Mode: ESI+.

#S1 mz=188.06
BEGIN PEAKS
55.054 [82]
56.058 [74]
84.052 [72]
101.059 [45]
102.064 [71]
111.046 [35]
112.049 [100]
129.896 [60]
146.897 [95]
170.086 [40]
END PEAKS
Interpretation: Likely inorganic or metal-containing ion. This scan alone may not settle the call. Retention 5.5 min.

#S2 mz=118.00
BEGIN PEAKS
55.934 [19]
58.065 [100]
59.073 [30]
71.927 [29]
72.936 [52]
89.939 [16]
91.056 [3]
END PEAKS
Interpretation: Likely inorganic or metal-containing ion. Retention 5.5 min.

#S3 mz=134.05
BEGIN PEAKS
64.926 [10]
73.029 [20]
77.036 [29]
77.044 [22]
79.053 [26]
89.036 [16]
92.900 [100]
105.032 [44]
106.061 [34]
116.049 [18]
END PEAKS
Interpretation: Likely inorganic or metal-containing ion. This scan alone may not settle the call. Retention 5.5 min.

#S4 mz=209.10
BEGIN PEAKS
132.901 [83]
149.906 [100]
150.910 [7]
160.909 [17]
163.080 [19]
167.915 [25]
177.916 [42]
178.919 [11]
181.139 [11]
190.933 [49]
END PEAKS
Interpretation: Likely inorganic or metal-containing ion. Retention 5.5 min.

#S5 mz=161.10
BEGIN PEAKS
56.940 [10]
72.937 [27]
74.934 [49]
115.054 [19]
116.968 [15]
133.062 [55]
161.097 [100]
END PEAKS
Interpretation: Likely inorganic or metal-containing ion. This scan alone may not settle the call. Retention 5.5 min.

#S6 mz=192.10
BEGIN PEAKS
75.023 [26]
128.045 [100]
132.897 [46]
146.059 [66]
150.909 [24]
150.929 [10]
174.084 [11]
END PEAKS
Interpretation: Likely inorganic or metal-containing ion. This scan alone may not settle the call. The spectrum may be mixed. Retention 5.5 min.

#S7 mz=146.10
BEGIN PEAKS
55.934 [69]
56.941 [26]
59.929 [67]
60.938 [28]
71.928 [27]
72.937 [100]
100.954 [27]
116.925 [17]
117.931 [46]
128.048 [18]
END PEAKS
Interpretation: Likely inorganic or metal-containing ion. Retention 5.5 min.

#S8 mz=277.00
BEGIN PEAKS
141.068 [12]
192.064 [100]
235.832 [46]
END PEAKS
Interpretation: Likely inorganic or metal-containing ion. This scan alone may not settle the call. Retention 5.5 min.

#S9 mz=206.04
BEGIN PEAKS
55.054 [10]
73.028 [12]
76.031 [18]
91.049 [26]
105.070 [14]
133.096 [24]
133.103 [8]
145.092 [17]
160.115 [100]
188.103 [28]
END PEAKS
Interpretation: Unknown. Retention 5.5 min.

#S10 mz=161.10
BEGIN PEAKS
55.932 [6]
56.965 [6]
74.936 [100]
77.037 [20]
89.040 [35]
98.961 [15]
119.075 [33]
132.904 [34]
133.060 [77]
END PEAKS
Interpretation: Likely inorganic or metal-containing ion. This scan alone may not settle the call. Retention 5.5 min.

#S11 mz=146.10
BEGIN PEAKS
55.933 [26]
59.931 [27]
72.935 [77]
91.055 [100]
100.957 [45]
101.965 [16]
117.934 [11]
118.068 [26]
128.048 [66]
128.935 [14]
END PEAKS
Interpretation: Likely inorganic or metal-containing ion. This scan alone may not settle the call. Retention 5.5 min.

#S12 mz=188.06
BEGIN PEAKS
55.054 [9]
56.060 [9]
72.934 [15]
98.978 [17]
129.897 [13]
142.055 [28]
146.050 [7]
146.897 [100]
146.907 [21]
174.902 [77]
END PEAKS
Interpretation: Likely inorganic or metal-containing ion. This scan alone may not settle the call. Retention 5.5 min.

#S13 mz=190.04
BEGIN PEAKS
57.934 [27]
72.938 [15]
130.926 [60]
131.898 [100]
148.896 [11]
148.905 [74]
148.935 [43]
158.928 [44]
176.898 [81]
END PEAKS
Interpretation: Likely inorganic or metal-containing ion. This scan alone may not settle the call. Retention 5.4 min.

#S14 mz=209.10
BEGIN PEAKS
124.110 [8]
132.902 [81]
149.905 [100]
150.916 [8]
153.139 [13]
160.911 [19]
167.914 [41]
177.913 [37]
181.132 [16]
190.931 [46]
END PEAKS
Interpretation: Likely inorganic or metal-containing ion. Retention 5.5 min.

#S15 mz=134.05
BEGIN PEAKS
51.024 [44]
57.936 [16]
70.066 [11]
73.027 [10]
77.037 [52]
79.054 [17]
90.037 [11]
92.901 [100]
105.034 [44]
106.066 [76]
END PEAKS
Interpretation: Likely inorganic or metal-containing ion. This scan alone may not settle the call. Retention 5.5 min.

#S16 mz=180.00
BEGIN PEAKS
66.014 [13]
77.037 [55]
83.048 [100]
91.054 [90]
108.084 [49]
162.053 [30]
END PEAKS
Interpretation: Likely inorganic or metal-containing ion. This scan alone may not settle the call. Retention 5.5 min.

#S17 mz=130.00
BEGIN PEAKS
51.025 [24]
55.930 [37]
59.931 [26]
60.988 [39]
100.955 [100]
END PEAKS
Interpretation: Likely inorganic or metal-containing ion. Retention 5.5 min.

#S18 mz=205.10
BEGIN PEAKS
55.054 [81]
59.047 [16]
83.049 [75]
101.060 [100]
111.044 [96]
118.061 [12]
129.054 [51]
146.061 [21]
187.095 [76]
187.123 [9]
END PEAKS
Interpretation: Likely inorganic or metal-containing ion. This scan alone may not settle the call. The spectrum may be mixed. Retention 5.5 min.

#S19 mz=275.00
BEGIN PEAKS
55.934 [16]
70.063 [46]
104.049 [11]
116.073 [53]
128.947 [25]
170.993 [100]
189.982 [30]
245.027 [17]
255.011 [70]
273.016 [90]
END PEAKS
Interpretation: Likely inorganic or metal-containing ion. This scan alone may not settle the call. Retention 5.5 min.

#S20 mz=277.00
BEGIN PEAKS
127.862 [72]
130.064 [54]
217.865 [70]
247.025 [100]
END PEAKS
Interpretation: Likely inorganic or metal-containing ion. This scan alone may not settle the call. Retention 5.5 min.

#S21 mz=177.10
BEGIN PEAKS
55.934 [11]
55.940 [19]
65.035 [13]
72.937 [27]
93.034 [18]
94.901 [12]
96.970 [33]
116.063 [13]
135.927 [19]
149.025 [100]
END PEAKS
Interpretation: Likely inorganic or metal-containing ion. This scan alone may not settle the call. Retention 5.5 min.

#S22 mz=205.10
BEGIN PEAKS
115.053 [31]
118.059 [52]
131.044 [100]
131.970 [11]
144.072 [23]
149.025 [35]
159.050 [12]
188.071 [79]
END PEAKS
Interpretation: Likely inorganic or metal-containing ion. This scan alone may not settle the call. The spectrum may be mixed. Retention 5.5 min.

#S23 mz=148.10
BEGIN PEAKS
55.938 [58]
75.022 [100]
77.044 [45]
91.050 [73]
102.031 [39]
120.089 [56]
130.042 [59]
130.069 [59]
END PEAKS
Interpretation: Likely inorganic or metal-containing ion. This scan alone may not settle the call. Retention 5.5 min.

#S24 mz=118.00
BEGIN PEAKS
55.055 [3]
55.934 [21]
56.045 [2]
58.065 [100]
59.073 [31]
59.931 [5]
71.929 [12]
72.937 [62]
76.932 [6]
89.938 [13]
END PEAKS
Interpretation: Likely inorganic or metal-containing ion. Retention 5.5 min.

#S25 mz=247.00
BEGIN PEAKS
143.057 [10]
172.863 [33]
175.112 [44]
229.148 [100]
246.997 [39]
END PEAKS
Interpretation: Likely inorganic or metal-containing ion. This scan alone may not settle the call. Retention 5.5 min.

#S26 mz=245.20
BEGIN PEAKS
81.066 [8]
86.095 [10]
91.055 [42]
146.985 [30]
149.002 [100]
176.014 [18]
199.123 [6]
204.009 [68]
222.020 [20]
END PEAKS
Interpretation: Likely inorganic or metal-containing ion. This scan alone may not settle the call. Retention 5.5 min.

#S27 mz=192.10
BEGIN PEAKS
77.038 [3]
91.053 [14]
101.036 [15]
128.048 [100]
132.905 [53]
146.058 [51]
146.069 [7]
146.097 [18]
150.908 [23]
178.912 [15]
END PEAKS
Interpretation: Likely inorganic or metal-containing ion. This scan alone may not settle the call. The spectrum may be mixed. Retention 5.5 min.

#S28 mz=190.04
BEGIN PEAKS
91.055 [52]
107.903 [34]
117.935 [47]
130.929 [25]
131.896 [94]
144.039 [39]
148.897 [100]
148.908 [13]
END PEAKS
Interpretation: Likely inorganic or metal-containing ion. Retention 5.5 min.

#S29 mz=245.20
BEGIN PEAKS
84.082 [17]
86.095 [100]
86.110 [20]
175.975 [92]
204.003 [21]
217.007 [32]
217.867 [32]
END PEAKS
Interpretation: Likely inorganic or metal-containing ion. This scan alone may not settle the call. Retention 5.5 min.

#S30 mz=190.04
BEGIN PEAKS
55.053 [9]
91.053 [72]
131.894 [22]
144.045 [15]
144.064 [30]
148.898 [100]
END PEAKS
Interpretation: Likely inorganic or metal-containing ion. This scan alone may not settle the call. Retention 5.5 min.

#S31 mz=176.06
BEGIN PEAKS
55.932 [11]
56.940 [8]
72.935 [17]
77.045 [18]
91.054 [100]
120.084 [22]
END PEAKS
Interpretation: Likely inorganic or metal-containing ion. This scan alone may not settle the call. Retention 5.5 min.

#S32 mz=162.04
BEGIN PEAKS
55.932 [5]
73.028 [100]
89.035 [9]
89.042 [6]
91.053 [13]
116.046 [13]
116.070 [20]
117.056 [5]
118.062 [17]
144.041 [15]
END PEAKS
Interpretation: Low-mass fragments fit 73.028 C3H5O2+. Retention 5.5 min.

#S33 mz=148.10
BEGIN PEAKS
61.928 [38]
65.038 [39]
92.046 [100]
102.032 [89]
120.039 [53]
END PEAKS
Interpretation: Likely inorganic or metal-containing ion. This scan alone may not settle the call. Retention 5.5 min.

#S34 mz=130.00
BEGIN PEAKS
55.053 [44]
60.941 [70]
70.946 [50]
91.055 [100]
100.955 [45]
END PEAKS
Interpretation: Likely inorganic or metal-containing ion. This scan alone may not settle the call. Retention 5.5 min.

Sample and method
Organism: Mus musculus
MS platform: ABI Sciex 5600 TripleTOF
Material: serum
Genotype: Ahr heterozygous (Ahr+/-)
Treatment: none (chow diet)
Run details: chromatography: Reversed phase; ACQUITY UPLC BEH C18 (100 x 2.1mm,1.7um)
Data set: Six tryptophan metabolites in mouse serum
